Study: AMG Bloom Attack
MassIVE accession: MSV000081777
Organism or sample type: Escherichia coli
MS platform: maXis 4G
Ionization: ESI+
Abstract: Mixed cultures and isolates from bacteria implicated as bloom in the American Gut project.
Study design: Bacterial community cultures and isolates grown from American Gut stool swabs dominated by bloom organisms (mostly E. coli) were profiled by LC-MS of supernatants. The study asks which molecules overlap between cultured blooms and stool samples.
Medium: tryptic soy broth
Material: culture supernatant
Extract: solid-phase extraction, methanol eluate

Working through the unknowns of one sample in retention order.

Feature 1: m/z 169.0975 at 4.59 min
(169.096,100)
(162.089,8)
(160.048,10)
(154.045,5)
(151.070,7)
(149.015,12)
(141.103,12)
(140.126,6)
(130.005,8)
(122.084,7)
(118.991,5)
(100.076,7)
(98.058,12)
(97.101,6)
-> Tentative composition C8H13N2O2+. This scan alone may not settle the call.

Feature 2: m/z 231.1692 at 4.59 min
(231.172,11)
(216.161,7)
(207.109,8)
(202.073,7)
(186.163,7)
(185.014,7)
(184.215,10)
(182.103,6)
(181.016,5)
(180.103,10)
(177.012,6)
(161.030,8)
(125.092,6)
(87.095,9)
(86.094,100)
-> The ion is C11H23N2O3+. This scan alone may not settle the call. Some main peaks are unassigned, so the spectrum may be mixed.

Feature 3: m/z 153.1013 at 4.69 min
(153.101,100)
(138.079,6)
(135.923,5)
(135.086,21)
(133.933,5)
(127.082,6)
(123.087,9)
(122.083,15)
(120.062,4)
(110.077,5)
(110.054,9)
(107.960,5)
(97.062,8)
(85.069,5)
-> The ion is C8H13N2O+. This scan alone may not settle the call.

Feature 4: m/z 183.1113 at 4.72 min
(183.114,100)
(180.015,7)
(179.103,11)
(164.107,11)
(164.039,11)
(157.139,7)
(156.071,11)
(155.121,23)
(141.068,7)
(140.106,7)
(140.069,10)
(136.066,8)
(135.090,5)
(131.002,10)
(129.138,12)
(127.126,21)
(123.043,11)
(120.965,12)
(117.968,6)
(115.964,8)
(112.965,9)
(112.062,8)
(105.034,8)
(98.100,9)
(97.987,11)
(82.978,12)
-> Losses from the precursor: HNCO to 140.106.

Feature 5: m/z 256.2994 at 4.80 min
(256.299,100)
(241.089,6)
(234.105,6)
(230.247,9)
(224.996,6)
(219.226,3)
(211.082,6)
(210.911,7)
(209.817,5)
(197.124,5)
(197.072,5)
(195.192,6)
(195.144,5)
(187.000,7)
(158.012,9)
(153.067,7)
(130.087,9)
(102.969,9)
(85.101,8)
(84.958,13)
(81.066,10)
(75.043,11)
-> By mass alone: 85.101 C6H13+.

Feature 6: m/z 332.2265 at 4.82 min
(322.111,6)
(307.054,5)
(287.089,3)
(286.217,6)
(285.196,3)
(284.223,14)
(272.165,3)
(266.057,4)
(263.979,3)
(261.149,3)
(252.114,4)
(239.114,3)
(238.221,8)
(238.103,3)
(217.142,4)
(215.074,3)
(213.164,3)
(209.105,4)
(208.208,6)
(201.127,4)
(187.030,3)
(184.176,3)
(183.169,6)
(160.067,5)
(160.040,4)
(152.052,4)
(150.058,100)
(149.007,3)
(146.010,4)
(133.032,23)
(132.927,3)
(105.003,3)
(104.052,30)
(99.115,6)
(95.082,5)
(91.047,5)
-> [M+H]+ of C17H33NO3S; a weak lead is Met-C12:0, CCCCCCCCCCCC(=O)NC(CCSC)C(=O)O or something close to it. Likely class: Carboxylic acids and derivatives. This scan alone may not settle the call. Confidence 0.70.
Peak formulas, by exact mass: 104.052: C4H10NS+; 150.058: C5H12NO2S+; 152.052: C8H10NS+; 286.217: C16H32NOS+ (CH2O2 lost)
Chance of each structure for C17H33NO3S [M+H]+: Met-C12:0, CCCCCCCCCCCC(=O)NC(CCSC)C(=O)O, p=0.35; other, p=0.65

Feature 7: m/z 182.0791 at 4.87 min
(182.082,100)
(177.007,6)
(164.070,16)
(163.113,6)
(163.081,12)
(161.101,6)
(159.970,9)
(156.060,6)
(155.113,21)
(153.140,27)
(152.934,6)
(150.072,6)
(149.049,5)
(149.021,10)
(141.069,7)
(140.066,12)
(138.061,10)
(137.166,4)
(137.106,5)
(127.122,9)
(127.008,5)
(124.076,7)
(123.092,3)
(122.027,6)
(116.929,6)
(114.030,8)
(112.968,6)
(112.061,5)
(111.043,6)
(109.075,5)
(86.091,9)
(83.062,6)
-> By mass alone: 109.075 C6H9N2+.

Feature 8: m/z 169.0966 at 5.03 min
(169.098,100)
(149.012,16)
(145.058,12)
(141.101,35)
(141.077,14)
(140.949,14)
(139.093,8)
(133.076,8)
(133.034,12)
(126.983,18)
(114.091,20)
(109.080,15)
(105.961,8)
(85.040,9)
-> Losses from the precursor: CO to 141.101, 2 H2O to 133.076. By mass alone: 114.091 C6H12NO+.

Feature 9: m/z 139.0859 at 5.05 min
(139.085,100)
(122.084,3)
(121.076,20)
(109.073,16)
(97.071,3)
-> C7H11N2O+; most likely C7H10N2O as [M+H]+. No structure assigned.

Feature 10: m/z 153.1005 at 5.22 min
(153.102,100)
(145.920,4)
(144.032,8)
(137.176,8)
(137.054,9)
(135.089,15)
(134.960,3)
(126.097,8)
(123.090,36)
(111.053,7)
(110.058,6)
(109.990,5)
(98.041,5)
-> Losses from the precursor: H2O to 135.089, CH2O to 123.090, C3H6 to 111.053.

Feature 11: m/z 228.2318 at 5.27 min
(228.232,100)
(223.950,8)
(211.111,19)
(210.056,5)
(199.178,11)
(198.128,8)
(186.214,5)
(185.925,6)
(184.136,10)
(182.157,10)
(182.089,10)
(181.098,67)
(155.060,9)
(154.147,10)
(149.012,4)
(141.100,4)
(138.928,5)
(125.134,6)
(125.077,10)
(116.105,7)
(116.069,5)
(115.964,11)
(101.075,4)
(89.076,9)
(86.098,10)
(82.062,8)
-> Tentative composition C14H30NO+. This spectrum alone may not be enough to confirm it.

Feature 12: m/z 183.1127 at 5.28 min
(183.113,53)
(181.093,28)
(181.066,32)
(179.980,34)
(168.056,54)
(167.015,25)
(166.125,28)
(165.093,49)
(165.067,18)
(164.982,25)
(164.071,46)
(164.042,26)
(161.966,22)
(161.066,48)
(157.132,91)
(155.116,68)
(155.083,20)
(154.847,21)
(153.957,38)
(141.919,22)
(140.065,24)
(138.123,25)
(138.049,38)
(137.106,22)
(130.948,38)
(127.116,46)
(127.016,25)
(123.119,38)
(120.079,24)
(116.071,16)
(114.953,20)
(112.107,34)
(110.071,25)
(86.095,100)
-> Tentative composition C9H15N2O2+.

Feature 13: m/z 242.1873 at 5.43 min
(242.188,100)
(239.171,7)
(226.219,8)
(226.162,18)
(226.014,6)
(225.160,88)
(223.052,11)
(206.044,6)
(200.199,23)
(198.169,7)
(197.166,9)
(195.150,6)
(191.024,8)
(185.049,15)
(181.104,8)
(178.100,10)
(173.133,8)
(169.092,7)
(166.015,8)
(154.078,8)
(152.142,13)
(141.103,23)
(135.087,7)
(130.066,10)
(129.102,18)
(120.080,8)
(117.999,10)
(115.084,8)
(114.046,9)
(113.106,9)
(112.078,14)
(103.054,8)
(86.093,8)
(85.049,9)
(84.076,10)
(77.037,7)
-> Losses from the precursor: NH3 to 225.160, CH3NO to 197.166. By mass alone: 152.142 C10H18N+, 120.080 C8H10N+.

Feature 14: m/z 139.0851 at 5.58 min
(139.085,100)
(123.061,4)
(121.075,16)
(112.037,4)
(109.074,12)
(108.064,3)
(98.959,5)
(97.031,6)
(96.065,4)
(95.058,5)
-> Losses from the precursor: H2O to 121.075, CH2O to 109.074. By mass alone: 121.075 C7H9N2+.

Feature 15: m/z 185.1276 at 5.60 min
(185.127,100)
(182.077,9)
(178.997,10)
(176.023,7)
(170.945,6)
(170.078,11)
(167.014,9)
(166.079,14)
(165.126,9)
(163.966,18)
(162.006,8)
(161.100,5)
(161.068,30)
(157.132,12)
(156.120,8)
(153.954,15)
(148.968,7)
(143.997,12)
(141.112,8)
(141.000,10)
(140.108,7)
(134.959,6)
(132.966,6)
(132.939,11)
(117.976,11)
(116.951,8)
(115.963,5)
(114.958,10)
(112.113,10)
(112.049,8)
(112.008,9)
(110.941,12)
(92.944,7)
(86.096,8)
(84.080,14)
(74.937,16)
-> Tentative composition C9H17N2O2+. This scan alone may not settle the call. Some main peaks are unassigned, so the spectrum may be mixed.

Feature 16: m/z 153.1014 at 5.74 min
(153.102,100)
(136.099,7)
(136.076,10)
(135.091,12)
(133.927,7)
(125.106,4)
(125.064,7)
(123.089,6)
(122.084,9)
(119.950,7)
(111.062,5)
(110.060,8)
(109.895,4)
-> C8H13N2O+; most likely C8H12N2O as [M+H]+. No structure assigned. Confidence 0.76.
Peak formulas, by exact mass: 110.060: C6H8NO+ (C2H5N lost); 122.084: C7H10N2+•; 125.106: C7H13N2+ (CO lost); 135.091: C8H11N2+ (H2O lost); 136.076: C8H10NO+ (NH3 lost); 136.099: C8H12N2+•; 153.102: C8H13N2O+ (precursor)
